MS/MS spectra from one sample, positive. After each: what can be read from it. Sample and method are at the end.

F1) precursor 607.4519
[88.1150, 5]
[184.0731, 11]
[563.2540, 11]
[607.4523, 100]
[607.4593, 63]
Tentative composition C32H65NO7P+. What was isolated is the M+1 isotope of that ion. Eluted at 358 s.

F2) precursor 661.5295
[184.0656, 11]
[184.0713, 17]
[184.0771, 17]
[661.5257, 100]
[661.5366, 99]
Tentative composition C36H74N2O6P+. Eluted at 406 s.
Assigned peaks: 661.5257 C36H74N2O6P+ (precursor); 184.0771 C12H10NO+

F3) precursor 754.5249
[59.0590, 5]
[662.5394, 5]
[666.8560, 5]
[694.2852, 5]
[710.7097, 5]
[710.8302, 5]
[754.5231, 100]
Tentative composition C42H75NO8P+. What was isolated is the M+2 isotope of that ion. Eluted at 411 s.

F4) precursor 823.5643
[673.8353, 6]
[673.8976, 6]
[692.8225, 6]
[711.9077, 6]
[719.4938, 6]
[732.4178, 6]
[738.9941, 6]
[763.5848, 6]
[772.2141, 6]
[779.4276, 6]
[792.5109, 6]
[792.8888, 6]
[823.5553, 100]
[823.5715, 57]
Tentative composition C46H81NO9P+. What was isolated is the M+1 isotope of that ion. Eluted at 437 s.

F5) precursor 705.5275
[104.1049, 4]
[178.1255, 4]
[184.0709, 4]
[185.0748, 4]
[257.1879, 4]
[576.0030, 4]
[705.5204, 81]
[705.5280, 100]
Tentative composition C38H75NO8P+. What was isolated is the M+1 isotope of that ion. Eluted at 449 s.

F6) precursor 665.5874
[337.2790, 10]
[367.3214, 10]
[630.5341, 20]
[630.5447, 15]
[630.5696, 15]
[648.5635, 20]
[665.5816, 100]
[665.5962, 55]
Tentative composition C41H78NO5+. What was isolated is the M+1 isotope of that ion. Eluted at 838 s.

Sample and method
Organism or sample type: Homo sapiens
Preparation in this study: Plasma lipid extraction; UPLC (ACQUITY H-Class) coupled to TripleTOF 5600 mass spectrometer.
Material: plasma
Clinical group: healthy control
Dataset: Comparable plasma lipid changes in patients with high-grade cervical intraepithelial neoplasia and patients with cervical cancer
